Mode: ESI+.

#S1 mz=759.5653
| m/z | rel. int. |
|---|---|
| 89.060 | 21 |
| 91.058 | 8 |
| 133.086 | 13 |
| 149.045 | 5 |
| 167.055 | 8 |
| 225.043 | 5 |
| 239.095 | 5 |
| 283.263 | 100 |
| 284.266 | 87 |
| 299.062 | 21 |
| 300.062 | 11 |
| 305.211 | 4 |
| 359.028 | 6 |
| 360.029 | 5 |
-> Low-mass fragments fit 149.045 C5H9O5+, 89.060 C4H9O2+. Often a marker: 89.060 (polyethylene glycol unit); isomers are possible. tR 11.3 min.

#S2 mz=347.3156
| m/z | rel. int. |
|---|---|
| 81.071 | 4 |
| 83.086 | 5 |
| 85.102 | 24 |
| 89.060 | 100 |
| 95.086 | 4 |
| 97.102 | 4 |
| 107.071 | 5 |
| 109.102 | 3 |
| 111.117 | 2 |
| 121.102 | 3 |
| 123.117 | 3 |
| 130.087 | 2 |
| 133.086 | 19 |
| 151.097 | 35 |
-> Likely 2-[2-(2-tetradecoxyethoxy)ethoxy]ethanol, CCCCCCCCCCCCCCOCCOCCOCCO or a close isomer (C20H42O4, [M+H]+). Class: Organooxygen compounds. Confidence 0.71. tR 11.3 min.
Peak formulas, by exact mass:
83.086: C6H11+
85.102: C6H13+
97.102: C7H13+
107.071: C4H11O3+
151.097: C6H15O4+
Possible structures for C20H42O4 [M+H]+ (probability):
2-[2-(2-tetradecoxyethoxy)ethoxy]ethanol, CCCCCCCCCCCCCCOCCOCCOCCO, p=0.71
none of these, p=0.29

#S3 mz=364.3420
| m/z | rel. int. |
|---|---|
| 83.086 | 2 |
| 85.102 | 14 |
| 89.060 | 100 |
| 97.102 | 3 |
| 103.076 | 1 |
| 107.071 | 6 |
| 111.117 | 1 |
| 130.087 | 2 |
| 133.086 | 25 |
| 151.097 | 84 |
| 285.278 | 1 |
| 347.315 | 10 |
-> Tentatively 2-[2-(2-tetradecoxyethoxy)ethoxy]ethanol, CCCCCCCCCCCCCCOCCOCCOCCO or a related isomer (C20H42O4, [M+NH4]+). Class: Organooxygen compounds. Confidence 0.61. tR 11.2 min.
Peak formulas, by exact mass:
85.102: C6H13+
107.071: C4H11O3+
151.097: C6H15O4+
347.315: C20H43O4+
Possible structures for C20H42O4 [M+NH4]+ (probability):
2-[2-(2-tetradecoxyethoxy)ethoxy]ethanol, CCCCCCCCCCCCCCOCCOCCOCCO, p=0.61
none of these, p=0.39

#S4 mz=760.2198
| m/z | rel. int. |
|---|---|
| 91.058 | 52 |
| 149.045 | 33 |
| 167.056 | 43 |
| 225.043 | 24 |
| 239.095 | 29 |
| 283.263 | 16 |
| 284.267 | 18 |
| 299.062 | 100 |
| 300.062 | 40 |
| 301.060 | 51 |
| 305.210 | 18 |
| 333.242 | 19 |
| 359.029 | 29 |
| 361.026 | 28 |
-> Low-mass fragments fit 149.045 C5H9O5+. tR 11.4 min.

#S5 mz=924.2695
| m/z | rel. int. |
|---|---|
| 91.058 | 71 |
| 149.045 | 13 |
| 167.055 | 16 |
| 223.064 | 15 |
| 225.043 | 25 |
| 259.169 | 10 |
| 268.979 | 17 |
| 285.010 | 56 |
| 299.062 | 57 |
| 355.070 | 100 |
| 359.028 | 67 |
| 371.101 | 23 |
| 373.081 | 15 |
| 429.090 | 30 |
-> Reads as siloxane background ion. Confidence 0.95. tR 11.3 min.

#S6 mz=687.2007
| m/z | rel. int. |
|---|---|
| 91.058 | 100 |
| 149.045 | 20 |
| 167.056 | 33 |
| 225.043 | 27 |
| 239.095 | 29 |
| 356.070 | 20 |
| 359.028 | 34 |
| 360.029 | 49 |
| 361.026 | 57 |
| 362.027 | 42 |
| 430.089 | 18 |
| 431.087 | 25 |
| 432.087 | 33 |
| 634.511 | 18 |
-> Low-mass fragments fit 149.045 C5H9O5+. tR 11.5 min.

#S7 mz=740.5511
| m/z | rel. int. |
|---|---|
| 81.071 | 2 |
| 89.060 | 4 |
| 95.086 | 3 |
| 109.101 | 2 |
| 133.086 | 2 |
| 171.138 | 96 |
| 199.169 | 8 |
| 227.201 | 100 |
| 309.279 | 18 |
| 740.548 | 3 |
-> Likely CCCCCCCCCCCC(=O)OCCOCCOCCOCCOCCOCCOCCOCCOCCOC(=O)CCCCCCC or a close isomer (C38H74O12, [M+NH4]+). Class: Glycerolipids. Confidence 0.73. tR 11.5 min.
Peak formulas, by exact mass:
171.138: C10H19O2+
199.169: C12H23O2+
227.201: C14H27O2+
309.279: C20H37O2+
740.548: C38H78NO12+ (precursor)
Possible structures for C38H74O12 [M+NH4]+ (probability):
CCCCCCCCCCCC(=O)OCCOCCOCCOCCOCCOCCOCCOCCOCCOC(=O)CCCCCCC, p=0.73
CCCCCCCCCCCC(=O)OCCOCCOCCOCCOCCOCCOCCOCCOCCOC(=O)C(CC)CCCC, p=0.06
none of these, p=0.21

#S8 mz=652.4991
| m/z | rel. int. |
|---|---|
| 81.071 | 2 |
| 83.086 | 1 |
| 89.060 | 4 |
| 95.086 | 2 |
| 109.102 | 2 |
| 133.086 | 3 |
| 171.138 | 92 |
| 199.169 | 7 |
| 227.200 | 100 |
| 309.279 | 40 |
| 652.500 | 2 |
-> Tentatively CCCCCCCCCCCC(=O)OCCOCCOCCOCCOCCOCCOCCOC(=O)CCCCCCC or a related isomer (C34H66O10, [M+NH4]+). Class: Fatty Acyls. Confidence 0.53. tR 11.6 min.
Peak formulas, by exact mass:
171.138: C10H19O2+
199.169: C12H23O2+
227.200: C14H27O2+
309.279: C20H37O2+
652.500: C34H70NO10+ (precursor)
Possible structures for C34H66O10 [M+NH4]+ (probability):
CCCCCCCCCCCC(=O)OCCOCCOCCOCCOCCOCCOCCOC(=O)CCCCCCC, p=0.53
CCCCCCCCCCCC(=O)OCCOCCOCCOCCOCCOCCOCCOC(=O)C(CC)CCCC, p=0.21
none of these, p=0.26

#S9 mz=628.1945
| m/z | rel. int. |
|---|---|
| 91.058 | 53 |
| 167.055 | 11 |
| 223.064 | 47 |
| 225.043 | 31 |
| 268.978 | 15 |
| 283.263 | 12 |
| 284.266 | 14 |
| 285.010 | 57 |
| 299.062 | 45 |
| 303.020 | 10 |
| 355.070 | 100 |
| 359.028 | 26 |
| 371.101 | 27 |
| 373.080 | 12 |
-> Reads as siloxane background ion. Confidence 0.95. tR 11.5 min.

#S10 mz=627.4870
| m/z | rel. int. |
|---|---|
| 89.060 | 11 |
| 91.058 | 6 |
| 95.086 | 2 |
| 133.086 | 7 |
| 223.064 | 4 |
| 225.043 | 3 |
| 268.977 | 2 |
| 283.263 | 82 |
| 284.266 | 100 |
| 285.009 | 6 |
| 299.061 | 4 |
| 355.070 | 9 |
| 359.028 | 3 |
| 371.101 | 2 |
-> Reads as siloxane background ion. Confidence 0.95. tR 11.5 min.

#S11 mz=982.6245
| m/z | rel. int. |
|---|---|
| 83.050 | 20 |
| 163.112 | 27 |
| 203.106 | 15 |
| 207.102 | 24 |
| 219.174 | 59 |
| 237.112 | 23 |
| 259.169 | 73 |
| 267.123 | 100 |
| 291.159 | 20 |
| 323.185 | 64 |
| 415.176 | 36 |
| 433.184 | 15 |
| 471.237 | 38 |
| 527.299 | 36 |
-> Low-mass fragments fit 163.112 C11H15O+, 83.050 C5H7O+. tR 11.5 min.

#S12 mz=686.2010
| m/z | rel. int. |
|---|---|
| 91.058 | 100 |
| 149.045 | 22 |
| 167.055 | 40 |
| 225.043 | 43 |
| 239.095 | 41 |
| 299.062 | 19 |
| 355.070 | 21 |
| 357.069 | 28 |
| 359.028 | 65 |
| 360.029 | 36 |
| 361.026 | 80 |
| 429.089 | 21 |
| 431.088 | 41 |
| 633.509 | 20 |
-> Low-mass fragments fit 149.045 C5H9O5+. tR 11.5 min.

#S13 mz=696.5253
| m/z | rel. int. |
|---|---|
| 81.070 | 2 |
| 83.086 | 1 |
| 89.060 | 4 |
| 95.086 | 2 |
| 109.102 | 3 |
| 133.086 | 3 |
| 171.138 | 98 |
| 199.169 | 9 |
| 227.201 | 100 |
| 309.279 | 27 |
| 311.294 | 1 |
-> Tentatively CCCCCCCCCCCC(=O)OCCOCCOCCOCCOCCOCCOCCOCCOC(=O)CCCCCCC or a related isomer (C36H70O11, [M+NH4]+). Class: Fatty Acyls. Confidence 0.60. tR 11.6 min.
Peak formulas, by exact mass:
89.060: C4H9O2+
171.138: C10H19O2+
199.169: C12H23O2+
227.201: C14H27O2+
309.279: C20H37O2+
Possible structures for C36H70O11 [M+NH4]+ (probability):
CCCCCCCCCCCC(=O)OCCOCCOCCOCCOCCOCCOCCOCCOC(=O)CCCCCCC, p=0.60
CCCCCCCCCCCC(=O)OCCOCCOCCOCCOCCOCCOCCOCCOC(=O)C(CC)CCCC, p=0.13
none of these, p=0.27

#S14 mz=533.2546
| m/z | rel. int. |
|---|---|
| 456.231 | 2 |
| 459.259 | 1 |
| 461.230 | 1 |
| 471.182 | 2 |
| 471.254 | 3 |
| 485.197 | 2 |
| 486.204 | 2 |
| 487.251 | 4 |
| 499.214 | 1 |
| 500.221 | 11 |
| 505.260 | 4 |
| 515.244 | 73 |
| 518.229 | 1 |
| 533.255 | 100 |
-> Ion C33H33N4O3+, likely [M+H]+ of C33H32N4O3; structure open. Class: Tetrapyrroles and derivatives. Confidence 0.81. tR 11.3 min.
Peak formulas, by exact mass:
471.254: C32H31N4+
487.251: C32H31N4O+
500.221: C32H28N4O2+•
505.260: C32H33N4O2+
515.244: C33H31N4O2+
533.255: C33H33N4O3+ (precursor)

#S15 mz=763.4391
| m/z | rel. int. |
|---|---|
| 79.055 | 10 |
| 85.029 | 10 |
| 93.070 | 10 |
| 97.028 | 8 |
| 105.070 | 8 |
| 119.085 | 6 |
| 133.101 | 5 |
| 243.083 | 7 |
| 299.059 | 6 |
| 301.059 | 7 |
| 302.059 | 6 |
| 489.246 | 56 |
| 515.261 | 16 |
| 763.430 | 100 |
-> Low-mass fragments fit 105.070 C8H9+, 97.028 C5H5O2+, 93.070 C7H9+, 85.029 C4H5O2+, 79.055 C6H7+. tR 11.3 min.

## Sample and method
Source given for the study: environmental samples
Mass spectrometer: Q Exactive
Preparation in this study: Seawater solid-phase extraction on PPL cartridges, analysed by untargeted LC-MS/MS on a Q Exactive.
Extract: PPL solid-phase extraction
Material: coastal sea water DOM
Title: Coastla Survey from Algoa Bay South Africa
